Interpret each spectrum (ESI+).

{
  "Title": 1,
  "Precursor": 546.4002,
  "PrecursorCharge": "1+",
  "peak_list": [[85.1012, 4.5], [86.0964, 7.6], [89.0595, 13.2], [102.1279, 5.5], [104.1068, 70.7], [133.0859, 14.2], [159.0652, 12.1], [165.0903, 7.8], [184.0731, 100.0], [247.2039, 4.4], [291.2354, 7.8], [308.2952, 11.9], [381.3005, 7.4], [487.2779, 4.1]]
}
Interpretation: Ranked ion formulas (unconfirmed): C29H56NO8+ 0.80. Assuming C29H56NO8+: fragments: 165.0903 C10H13O2+, 159.0652 C7H11O4+, 104.1068 C5H14NO+, 102.1279 C6H16N+, 86.0964 C5H12N+, 85.1012 C6H13+. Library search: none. Elutes at 16.8 min.

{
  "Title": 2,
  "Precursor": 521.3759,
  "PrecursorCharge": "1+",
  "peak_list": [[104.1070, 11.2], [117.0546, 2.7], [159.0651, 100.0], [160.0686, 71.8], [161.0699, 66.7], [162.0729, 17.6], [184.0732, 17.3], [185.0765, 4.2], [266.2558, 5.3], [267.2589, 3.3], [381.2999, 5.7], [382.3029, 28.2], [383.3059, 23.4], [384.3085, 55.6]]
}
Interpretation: Small ions: 159.0651 C7H11O4+, 104.1070 C5H14NO+. Formula: undetermined. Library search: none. Elutes at 16.8 min.

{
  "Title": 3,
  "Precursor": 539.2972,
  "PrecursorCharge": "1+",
  "peak_list": [[87.0440, 2.8], [89.0597, 94.1], [133.0858, 100.0], [177.1119, 23.9], [195.1226, 2.2], [221.1380, 4.5], [239.1485, 5.9, "C10H23O6+"], [283.1747, 5.9, "C12H27O7+"], [327.2007, 52.8, "C14H31O8+"]]
}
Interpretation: Tentative composition C27H48KO8+. This ion alone may not settle the call. (p = 0.71). Elutes at 16.8 min.

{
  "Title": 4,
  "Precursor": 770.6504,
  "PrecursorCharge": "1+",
  "peak_list": [[85.1008, 2.3], [184.0742, 3.1], [270.3153, 100.0, "C18H40N+"], [271.3185, 66.2]]
}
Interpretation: Tentative composition C45H88NO8+. Elutes at 16.9 min.

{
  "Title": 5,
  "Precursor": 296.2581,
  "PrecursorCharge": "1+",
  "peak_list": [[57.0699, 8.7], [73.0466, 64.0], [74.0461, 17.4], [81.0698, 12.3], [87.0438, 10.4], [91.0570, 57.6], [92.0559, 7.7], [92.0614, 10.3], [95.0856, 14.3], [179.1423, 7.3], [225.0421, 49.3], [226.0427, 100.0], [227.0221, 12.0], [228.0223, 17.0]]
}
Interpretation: Tentative composition C18H34NO2+. This scan alone may not settle the call. Much of the strong signal is not assigned to this ion. Elutes at 16.9 min.

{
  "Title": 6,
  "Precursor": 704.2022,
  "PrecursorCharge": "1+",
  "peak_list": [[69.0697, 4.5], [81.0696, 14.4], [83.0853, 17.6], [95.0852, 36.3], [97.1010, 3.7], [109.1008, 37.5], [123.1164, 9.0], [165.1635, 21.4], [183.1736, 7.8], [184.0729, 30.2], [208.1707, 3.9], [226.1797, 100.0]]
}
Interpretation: Ranked ion formulas (unconfirmed): C29H38NO19+ 0.70. Top candidate: [M+NH4]+ of C29H34O19. Assuming C29H38NO19+: main product ions: 226.1797 C13H24NO2+, 183.1736 C12H23O+, 165.1635 C12H21+, 123.1164 C9H15+, 109.1008 C8H13+, 95.0852 C7H11+, 83.0853 C6H11+, 81.0696 C6H9+, 69.0697 C5H9+. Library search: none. Elutes at 16.9 min.

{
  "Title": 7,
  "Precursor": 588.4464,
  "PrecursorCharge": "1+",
  "peak_list": [[88.0755, 21.5], [88.1118, 100.0], [89.0595, 8.9], [89.0789, 5.0], [89.1152, 27.9], [90.0660, 6.6], [90.0911, 26.2], [111.9494, 3.1], [133.0857, 10.9], [177.1118, 3.6], [231.0862, 11.3, "C10H15O6+"], [291.2316, 7.4, "C19H31O2+"], [381.3000, 8.3, "C23H41O4+"], [427.3042, 3.7]]
}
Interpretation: Tentative composition C32H62NO8+. The call may need more than this one scan. (p = 0.56). Elutes at 16.9 min.

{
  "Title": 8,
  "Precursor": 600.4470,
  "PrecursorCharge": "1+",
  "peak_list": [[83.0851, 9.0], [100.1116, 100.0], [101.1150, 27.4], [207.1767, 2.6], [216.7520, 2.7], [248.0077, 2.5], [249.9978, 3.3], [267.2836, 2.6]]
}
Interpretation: Ranked ion formulas (unconfirmed): C33H62NO8+ 0.62. Assuming C33H62NO8+: fragments: 100.1116 C6H14N+, 83.0851 C6H11+. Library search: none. Elutes at 16.9 min.

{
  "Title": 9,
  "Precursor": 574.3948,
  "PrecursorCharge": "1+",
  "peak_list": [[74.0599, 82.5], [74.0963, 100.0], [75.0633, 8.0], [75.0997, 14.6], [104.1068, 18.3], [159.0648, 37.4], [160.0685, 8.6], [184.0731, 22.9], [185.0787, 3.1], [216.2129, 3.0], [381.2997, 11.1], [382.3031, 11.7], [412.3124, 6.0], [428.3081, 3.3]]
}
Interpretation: Small ions: 159.0648 C7H11O4+, 104.1068 C5H14NO+, 74.0963 C4H12N+, 74.0599 C3H8NO+. Formula: undetermined. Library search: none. Elutes at 16.9 min.

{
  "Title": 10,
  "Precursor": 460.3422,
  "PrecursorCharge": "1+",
  "peak_list": [[95.0854, 11.3, "C7H11+"], [119.0855, 10.5, "C9H11+"], [149.0448, 16.5], [167.0553, 11.8], [195.1379, 100.0, "C12H19O2+"], [215.1277, 15.5, "C11H19O4+"], [221.0841, 9.7], [222.0850, 9.4], [225.0417, 10.4], [226.0427, 10.0], [239.0954, 10.2], [285.2425, 17.5, "C17H33O3+"], [300.0615, 13.9], [387.2522, 17.1, "C24H35O4+ (C4H11N lost)"]]
}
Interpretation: Tentative composition C28H46NO4+. This scan alone may not settle the call. (p = 0.76). Elutes at 16.9 min.

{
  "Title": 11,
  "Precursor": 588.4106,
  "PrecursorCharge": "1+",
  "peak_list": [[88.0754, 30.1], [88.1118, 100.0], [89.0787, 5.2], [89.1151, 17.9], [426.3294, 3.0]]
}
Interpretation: Ranked ion formulas (unconfirmed): C31H58NO9+ 0.52. Assuming C31H58NO9+: fragments: 88.1118 C5H14N+, 88.0754 C4H10NO+. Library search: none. Elutes at 16.9 min.

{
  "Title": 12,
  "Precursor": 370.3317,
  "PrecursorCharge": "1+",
  "peak_list": [[57.0697, 2.5], [73.0468, 3.2], [81.0696, 3.3], [106.0857, 57.7, "C4H12NO2+"], [111.1162, 3.1], [123.1164, 3.1], [149.0443, 41.1], [150.0449, 20.2], [167.0548, 24.1], [168.0553, 12.9], [282.0520, 6.2], [299.0625, 5.6], [300.0626, 14.7], [308.2946, 100.0, "C20H38NO+ (C2H6O2 lost)"]]
}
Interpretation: Tentatively the lipid FA 18:1 amide of 2-(2-aminoethoxy)ethanol (C22H43NO3, [M+H]+). (p = 0.53). Elutes at 16.9 min.

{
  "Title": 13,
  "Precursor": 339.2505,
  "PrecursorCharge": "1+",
  "peak_list": [[55.0540, 8.8, "C4H7+"], [57.0697, 16.8, "C4H9+"], [67.0541, 9.6, "C5H7+"], [69.0696, 23.4, "C5H9+"], [81.0696, 14.0, "C6H9+"], [83.0853, 20.5, "C6H11+"], [95.0853, 21.4, "C7H11+"], [97.1009, 17.7, "C7H13+"], [109.1009, 15.2, "C8H13+"], [121.1009, 17.8, "C9H13+"], [135.1163, 9.7, "C10H15+"], [147.1167, 8.6, "C11H15+"], [175.1116, 13.2, "C12H15O+"], [283.1694, 100.0]]
}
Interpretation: Tentative composition C20H35O4+. (p = 0.71). Elutes at 16.9 min.

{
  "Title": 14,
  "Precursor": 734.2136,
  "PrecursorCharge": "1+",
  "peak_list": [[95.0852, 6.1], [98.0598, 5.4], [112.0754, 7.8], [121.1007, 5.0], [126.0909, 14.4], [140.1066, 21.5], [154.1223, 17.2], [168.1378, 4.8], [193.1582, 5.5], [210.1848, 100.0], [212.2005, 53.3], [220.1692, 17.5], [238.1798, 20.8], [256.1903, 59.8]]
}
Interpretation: Ranked ion formulas (unconfirmed): C30H40NO20+ 0.87. Assuming C30H40NO20+: assigned ions: 256.1903 C14H26NO3+, 238.1798 C14H24NO2+, 220.1692 C14H22NO+, 212.2005 C13H26NO+, 210.1848 C13H24NO+, 193.1582 C13H21O+, 168.1378 C10H18NO+, 154.1223 C9H16NO+, 121.1007 C9H13+, 95.0852 C7H11+. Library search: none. Elutes at 17.0 min.

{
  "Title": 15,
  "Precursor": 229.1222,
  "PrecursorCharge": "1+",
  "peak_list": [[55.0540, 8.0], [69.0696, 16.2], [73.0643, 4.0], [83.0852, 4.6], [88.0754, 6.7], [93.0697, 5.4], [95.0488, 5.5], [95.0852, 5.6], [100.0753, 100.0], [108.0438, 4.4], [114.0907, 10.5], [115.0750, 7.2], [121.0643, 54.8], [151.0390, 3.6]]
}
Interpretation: Likely formula C15H16O2 ([M+H]+, ion C15H17O2+). Much of the strong signal is not assigned to this ion. Elutes at 17.0 min.

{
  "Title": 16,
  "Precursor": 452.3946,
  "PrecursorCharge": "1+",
  "peak_list": [[89.0595, 100.0], [90.0628, 16.6], [107.0701, 2.1], [133.0857, 92.2], [134.0891, 28.1], [151.0963, 10.4, "C6H15O4+"], [152.0996, 3.8], [177.1120, 13.4], [178.1156, 5.6], [195.1224, 7.0, "C8H19O5+"], [196.1257, 3.5], [239.1208, 3.0], [239.1489, 65.4, "C10H23O6+"], [240.1524, 50.0]]
}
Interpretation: [M+NH4]+ of C24H50O6; probably CCCCCCCCCCCCCCOCCOCCOCCOCCOCCO or a near isomer. (p = 0.72). Elutes at 17.0 min.
Chance of each structure for C24H50O6 [M+NH4]+: 0.72 CCCCCCCCCCCCCCOCCOCCOCCOCCOCCO; 0.28 none of these

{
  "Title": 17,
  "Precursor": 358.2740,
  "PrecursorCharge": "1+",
  "peak_list": [[99.0439, 7.9, "C5H7O2+"], [100.0472, 3.2], [121.0646, 48.2, "C8H9O+"], [122.0680, 25.0], [177.1273, 100.0, "C12H17O+"], [178.1307, 99.1], [247.0124, 2.6]]
}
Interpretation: Tentatively 2,2`-Methylenebis(6-tert-butyl-p-cresol), Cc1cc(Cc2cc(C)cc(C(C)(C)C)c2O)c(O)c(C(C)(C)C)c1 (C23H32O2, [M+NH4]+). Class: Benzene and substituted derivatives. (p = 0.52). Elutes at 17.0 min.
Chance of each structure for C23H32O2 [M+NH4]+: 0.52 2,2`-Methylenebis(6-tert-butyl-p-cresol), Cc1cc(Cc2cc(C)cc(C(C)(C)C)c2O)c(O)c(C(C)(C)C)c1; 0.06 Cc1cc(Cc2cc(C)c(O)c(C(C)(C)C)c2)cc(C(C)(C)C)c1O; 0.06 Cc1cc(Cc2cc(C)c(O)cc2C(C)(C)C)c(C(C)(C)C)cc1O; 0.04 Cc1cc(O)c(C(C)(C)C)cc1Cc1cc(C(C)(C)C)c(O)cc1C; 0.03 Cc1cc(O)cc(C(C)(C)C)c1Cc1c(C)cc(O)cc1C(C)(C)C; 0.29 none of these

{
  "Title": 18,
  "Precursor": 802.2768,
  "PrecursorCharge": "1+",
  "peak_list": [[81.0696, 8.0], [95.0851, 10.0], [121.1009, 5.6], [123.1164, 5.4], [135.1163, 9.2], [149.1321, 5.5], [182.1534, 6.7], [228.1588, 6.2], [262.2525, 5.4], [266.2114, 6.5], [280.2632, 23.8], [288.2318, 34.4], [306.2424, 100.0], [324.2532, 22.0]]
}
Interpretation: Small ions: 149.1321 C11H17+, 135.1163 C10H15+, 123.1164 C9H15+, 121.1009 C9H13+, 95.0851 C7H11+, 81.0696 C6H9+. Formula: undetermined. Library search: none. Elutes at 17.0 min.

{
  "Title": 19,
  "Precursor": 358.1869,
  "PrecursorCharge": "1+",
  "peak_list": [[55.0179, 2.4], [57.0699, 2.8], [73.0466, 4.8], [91.0573, 2.4], [99.0438, 30.5, "C5H7O2+"], [100.0472, 10.3], [121.0645, 45.6, "C8H9O+"], [122.0679, 23.3], [177.1272, 96.3, "C12H17O+"], [178.1306, 100.0], [211.0274, 2.4], [227.0220, 4.0], [229.0018, 4.2], [303.0793, 4.0]]
}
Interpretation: Likely formula C17H24O7 ([M+NH4]+, ion C17H28NO7+). (p = 0.83). Elutes at 17.0 min.

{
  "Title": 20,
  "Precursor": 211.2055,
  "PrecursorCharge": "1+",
  "peak_list": [[41.0385, 13.1, "C3H5+"], [43.0541, 12.8, "C3H7+"], [55.0540, 31.1, "C4H7+"], [57.0697, 76.2, "C4H9+"], [67.0540, 52.1, "C5H7+"], [69.0696, 52.2, "C5H9+"], [71.0488, 9.9, "C4H7O+"], [71.0853, 37.0, "C5H11+"], [81.0695, 100.0, "C6H9+"], [83.0852, 10.0, "C6H11+"], [85.0644, 97.9, "C5H9O+"], [95.0851, 74.6, "C7H11+"], [109.1007, 24.0, "C8H13+"], [211.2049, 28.4, "C14H27O+ (precursor)"]]
}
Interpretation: Tentatively Myristic acid, CCCCCCCCCCCCCC(=O)O or a related isomer (C14H28O2, [M+H-H2O]+). (p = 0.63). Elutes at 17.0 min.
Chance of each structure for C14H28O2 [M+H-H2O]+: 0.63 Myristic acid, CCCCCCCCCCCCCC(=O)O; 0.08 2-hydroxytetradecan-5-one, CCCCCCCCCC(=O)CCC(C)O; 0.05 1-hydroxytetradecan-4-one, CCCCCCCCCCC(=O)CCCO; 0.24 none of these

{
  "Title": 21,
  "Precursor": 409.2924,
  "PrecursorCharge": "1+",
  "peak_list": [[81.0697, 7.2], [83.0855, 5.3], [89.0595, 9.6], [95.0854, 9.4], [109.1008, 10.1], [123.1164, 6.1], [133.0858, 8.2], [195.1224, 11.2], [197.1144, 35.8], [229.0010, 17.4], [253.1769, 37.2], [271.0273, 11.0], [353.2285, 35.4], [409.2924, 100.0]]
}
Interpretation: Mass differences fit C4H8 to 353.2285. Small ions: 133.0858 C6H13O3+, 123.1164 C9H15+, 109.1008 C8H13+, 95.0854 C7H11+, 89.0595 C4H9O2+, 83.0855 C6H11+, 81.0697 C6H9+. Formula: undetermined. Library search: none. Elutes at 17.0 min.

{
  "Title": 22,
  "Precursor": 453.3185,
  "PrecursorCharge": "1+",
  "peak_list": [[57.0699, 1.8], [89.0596, 87.5], [90.0629, 14.6], [95.0858, 1.9], [133.0857, 78.5], [134.0892, 26.2], [151.0963, 6.8, "C6H15O4+"], [177.1120, 11.5], [178.1154, 4.6], [195.1219, 5.4, "C8H19O5+"], [196.1267, 2.2], [239.1486, 60.2, "C10H23O6+"], [240.1522, 41.4], [453.3181, 100.0, "C24H46NaO6+ (precursor)"]]
}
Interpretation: Tentative composition C24H46NaO6+. (p = 0.86). Elutes at 17.0 min.
Chance of each structure for C24H46O6 [M+Na]+: 0.17 Sorbitan stearate, CCCCCCCCCCCCCCCCCC(=O)OCC(O)C1OCC(O)C1O; 0.04 Diglyceryl monooleate, CCCCCCCCC=CCCCCCCCC(=O)OCC(O)COCC(O)CO; 0.03 2-(hydroxymethyl)-6-[(Z)-octadec-9-enoxy]oxane-3,4,5-triol, CCCCCCCCC=CCCCCCCCCOC1OC(CO)C(O)C(O)C1O; 0.76 none of these

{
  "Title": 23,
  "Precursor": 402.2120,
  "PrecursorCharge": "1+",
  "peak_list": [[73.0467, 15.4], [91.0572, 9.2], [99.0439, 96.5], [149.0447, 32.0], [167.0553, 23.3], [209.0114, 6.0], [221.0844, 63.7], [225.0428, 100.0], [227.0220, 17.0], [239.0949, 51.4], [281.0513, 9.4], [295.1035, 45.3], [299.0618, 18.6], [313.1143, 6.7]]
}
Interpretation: Reads as siloxane background ion. (p = 0.95). Elutes at 17.1 min.

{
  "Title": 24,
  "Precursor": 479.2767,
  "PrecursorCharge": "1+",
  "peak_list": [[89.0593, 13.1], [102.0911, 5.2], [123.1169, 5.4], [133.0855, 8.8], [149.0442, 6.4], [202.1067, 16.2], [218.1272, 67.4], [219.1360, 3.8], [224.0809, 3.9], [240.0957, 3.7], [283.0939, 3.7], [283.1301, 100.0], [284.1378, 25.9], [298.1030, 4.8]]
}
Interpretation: Small ions: 149.0442 C5H9O5+, 133.0855 C6H13O3+, 123.1169 C9H15+, 102.0911 C5H12NO+, 89.0593 C4H9O2+. Formula: undetermined. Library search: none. Elutes at 17.1 min.

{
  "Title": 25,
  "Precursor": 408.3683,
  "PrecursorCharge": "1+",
  "peak_list": [[57.0698, 2.0], [89.0594, 73.9], [102.1276, 2.1], [107.0700, 7.2, "C4H11O3+"], [133.0856, 55.5], [151.0962, 10.7, "C6H15O4+"], [177.1119, 9.0], [195.1012, 2.3], [195.1225, 100.0, "C8H19O5+"], [195.1435, 2.7]]
}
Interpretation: Tentatively 2-[2-[2-(2-tetradecoxyethoxy)ethoxy]ethoxy]ethanol, CCCCCCCCCCCCCCOCCOCCOCCOCCO or a related isomer (C22H46O5, [M+NH4]+). Class: Organooxygen compounds. (p = 0.64). Elutes at 17.1 min.
Chance of each structure for C22H46O5 [M+NH4]+: 0.64 2-[2-[2-(2-tetradecoxyethoxy)ethoxy]ethoxy]ethanol, CCCCCCCCCCCCCCOCCOCCOCCOCCO; 0.36 none of these

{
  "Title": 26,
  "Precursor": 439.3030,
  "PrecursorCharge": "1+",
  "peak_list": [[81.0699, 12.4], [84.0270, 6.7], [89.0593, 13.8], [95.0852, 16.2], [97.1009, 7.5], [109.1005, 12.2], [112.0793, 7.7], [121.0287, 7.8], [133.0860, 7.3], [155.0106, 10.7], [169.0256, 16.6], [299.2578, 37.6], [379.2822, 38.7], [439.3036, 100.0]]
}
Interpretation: Small ions: 133.0860 C6H13O3+, 109.1005 C8H13+, 97.1009 C7H13+, 95.0852 C7H11+, 89.0593 C4H9O2+, 81.0699 C6H9+. Ranked ion formulas (unconfirmed): C23H44NaO6+ 0.23. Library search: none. Elutes at 17.1 min.

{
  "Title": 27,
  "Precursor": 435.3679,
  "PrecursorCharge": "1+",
  "peak_list": [[57.0700, 5.6, "C4H9+"], [71.0856, 9.3, "C5H11+"], [83.0852, 4.8, "C6H11+"], [89.0596, 100.0], [95.0855, 6.2, "C7H11+"], [109.1011, 6.6, "C8H13+"], [119.0849, 6.0, "C9H11+"], [123.1169, 9.4, "C9H15+"], [133.0858, 82.0], [149.0233, 12.0], [151.0967, 4.9, "C6H15O4+"], [177.1124, 9.2], [202.1049, 5.0], [239.1491, 25.8, "C10H23O6+"]]
}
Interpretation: Tentatively CCCCCCCCCCCCCCOCCOCCOCCOCCOCCO or a related isomer (C24H50O6, [M+H]+). (p = 0.51). Elutes at 17.1 min.
Chance of each structure for C24H50O6 [M+H]+: 0.51 CCCCCCCCCCCCCCOCCOCCOCCOCCOCCO; 0.49 none of these

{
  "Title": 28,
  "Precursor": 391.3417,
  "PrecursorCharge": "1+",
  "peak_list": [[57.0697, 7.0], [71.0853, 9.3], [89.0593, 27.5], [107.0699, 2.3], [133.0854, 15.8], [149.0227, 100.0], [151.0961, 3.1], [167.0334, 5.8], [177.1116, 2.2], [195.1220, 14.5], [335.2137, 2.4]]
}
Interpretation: Tentative composition C22H47O5+. Elutes at 17.1 min.

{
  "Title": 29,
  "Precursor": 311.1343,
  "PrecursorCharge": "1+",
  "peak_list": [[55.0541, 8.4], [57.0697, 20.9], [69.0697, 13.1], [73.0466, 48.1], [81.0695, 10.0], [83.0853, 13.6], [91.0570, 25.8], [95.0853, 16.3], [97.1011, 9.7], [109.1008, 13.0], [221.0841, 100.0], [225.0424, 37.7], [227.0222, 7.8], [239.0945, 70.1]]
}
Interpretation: Reads as siloxane background ion. (p = 0.95). Elutes at 17.1 min.

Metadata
Organism or sample type: Homo sapiens
Instrument: Orbitrap Eclipse
Preparation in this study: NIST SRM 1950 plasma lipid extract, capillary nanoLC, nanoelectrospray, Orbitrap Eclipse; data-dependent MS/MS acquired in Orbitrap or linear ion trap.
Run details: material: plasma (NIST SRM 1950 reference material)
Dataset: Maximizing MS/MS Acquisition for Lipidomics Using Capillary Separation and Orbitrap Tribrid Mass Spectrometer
